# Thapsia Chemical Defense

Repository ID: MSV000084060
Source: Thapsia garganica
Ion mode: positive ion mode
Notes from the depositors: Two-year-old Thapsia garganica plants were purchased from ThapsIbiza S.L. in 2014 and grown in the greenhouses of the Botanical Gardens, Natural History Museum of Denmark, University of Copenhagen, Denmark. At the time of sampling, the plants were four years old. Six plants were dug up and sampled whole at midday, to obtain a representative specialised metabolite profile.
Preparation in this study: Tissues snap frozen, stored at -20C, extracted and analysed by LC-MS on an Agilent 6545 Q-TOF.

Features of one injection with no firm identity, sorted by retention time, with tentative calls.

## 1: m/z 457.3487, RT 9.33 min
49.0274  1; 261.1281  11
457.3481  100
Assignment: Tentative composition C24H50NaO6+. This scan alone may not settle the call.

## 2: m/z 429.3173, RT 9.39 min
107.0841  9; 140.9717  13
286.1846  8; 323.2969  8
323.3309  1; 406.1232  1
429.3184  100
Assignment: Tentative composition C22H46NaO6+. This scan alone may not settle the call.

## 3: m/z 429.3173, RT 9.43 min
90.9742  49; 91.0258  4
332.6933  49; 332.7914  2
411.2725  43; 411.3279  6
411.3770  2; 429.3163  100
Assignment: Tentative composition C22H46NaO6+. This scan alone may not settle the call. Much of the strong signal is not assigned to this ion.

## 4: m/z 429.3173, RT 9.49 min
261.1317  22 C10H22NaO6+ loss of C12H24; 261.1917  2
261.2196  1; 398.0314  1
429.3187  100 C22H46NaO6+ precursor
Assignment: Tentative composition C22H46NaO6+. This scan alone may not settle the call. Confidence 0.85.

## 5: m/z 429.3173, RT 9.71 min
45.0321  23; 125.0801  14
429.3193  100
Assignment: The ion is C22H46NaO6+. This scan alone may not settle the call.

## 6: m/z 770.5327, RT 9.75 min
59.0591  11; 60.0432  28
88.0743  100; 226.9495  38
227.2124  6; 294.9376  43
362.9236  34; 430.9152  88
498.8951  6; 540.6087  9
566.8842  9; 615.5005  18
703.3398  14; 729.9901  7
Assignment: A weak lead: PS 36:2, C42H78NO10P, [M+H-H2O]+. Much of the strong signal is not assigned to this ion.

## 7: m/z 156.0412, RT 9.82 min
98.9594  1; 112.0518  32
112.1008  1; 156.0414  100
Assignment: Tentative composition C3H11NO4P+. Confidence 0.81.

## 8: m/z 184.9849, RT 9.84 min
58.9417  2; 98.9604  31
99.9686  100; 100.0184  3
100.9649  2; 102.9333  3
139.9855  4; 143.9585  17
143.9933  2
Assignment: Likely inorganic or metal-containing ion. Confidence 0.80.

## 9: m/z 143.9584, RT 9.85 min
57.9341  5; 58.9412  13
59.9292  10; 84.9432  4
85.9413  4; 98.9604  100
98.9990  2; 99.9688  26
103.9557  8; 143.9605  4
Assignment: Likely inorganic or metal-containing ion. Confidence 0.80.

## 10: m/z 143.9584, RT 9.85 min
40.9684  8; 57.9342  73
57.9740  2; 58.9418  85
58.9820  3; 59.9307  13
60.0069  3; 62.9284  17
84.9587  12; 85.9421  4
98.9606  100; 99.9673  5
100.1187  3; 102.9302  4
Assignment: Likely inorganic or metal-containing ion. Confidence 0.80.

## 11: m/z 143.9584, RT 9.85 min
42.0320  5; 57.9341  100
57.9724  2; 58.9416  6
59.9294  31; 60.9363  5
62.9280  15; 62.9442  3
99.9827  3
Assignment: Likely inorganic or metal-containing ion. Confidence 0.80.

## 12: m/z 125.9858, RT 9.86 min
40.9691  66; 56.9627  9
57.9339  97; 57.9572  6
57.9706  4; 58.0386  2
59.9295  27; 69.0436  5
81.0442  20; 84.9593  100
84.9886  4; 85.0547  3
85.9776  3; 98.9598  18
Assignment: Likely inorganic or metal-containing ion. This scan alone may not settle the call. Confidence 0.78.

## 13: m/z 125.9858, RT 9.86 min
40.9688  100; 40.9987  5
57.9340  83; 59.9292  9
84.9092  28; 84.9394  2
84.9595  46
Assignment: Likely inorganic or metal-containing ion. This scan alone may not settle the call. Confidence 0.74.

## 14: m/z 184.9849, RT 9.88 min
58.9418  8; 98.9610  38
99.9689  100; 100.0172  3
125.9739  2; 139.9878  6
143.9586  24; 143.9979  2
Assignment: Likely inorganic or metal-containing ion. Confidence 0.80.

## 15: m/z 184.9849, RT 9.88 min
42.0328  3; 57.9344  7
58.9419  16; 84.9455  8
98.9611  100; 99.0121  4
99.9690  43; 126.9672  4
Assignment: Likely inorganic or metal-containing ion. Confidence 0.80.

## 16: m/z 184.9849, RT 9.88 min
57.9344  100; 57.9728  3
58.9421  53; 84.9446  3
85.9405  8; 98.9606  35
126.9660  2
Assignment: Likely inorganic or metal-containing ion. Confidence 0.80.

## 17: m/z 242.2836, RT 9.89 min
43.0541  84 C3H7+ loss of C13H29N; 55.9348  19
55.9605  2; 57.0687  100 C4H9+ loss of C12H27N
72.9321  28; 73.9304  46
73.9635  3; 74.0931  6
110.9022  16; 114.9630  9
208.8024  4
Assignment: The ion is C16H36N+. Class: Organonitrogen compounds. This scan alone may not settle the call. Confidence 0.98.

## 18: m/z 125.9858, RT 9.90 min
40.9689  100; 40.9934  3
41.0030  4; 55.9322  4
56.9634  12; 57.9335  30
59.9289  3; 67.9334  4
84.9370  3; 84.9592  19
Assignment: Likely inorganic or metal-containing ion. Confidence 0.80.

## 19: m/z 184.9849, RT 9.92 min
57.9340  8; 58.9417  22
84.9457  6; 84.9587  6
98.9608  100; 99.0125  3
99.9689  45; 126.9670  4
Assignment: Likely inorganic or metal-containing ion. Confidence 0.80.

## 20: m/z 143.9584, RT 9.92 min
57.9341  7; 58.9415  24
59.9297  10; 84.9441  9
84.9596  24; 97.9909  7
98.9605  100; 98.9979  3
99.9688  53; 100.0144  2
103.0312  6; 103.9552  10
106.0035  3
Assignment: Likely inorganic or metal-containing ion. Confidence 0.80.

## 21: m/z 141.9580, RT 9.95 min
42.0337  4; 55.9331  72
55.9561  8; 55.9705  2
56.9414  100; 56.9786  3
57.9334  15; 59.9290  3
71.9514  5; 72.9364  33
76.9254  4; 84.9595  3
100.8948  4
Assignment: Likely inorganic or metal-containing ion. Confidence 0.80.

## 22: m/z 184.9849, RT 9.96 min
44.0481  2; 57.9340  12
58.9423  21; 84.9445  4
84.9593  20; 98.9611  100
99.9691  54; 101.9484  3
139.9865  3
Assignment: Likely inorganic or metal-containing ion. Confidence 0.80.

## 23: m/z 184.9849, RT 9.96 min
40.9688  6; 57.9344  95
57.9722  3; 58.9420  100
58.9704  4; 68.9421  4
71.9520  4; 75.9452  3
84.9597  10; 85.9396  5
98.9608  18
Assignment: Likely inorganic or metal-containing ion. Confidence 0.80.

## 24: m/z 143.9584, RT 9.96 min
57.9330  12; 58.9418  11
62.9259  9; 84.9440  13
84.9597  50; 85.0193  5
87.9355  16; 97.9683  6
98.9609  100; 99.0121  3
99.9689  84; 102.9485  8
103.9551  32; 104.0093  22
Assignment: Likely inorganic or metal-containing ion. Confidence 0.80.

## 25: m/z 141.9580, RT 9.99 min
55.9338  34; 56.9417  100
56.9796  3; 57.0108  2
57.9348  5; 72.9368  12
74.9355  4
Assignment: Likely inorganic or metal-containing ion. Confidence 0.80.

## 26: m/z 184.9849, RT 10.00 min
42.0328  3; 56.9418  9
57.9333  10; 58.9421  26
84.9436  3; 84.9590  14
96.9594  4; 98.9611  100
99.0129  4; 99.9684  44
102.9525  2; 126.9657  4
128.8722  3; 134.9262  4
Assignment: Likely inorganic or metal-containing ion. Confidence 0.80.
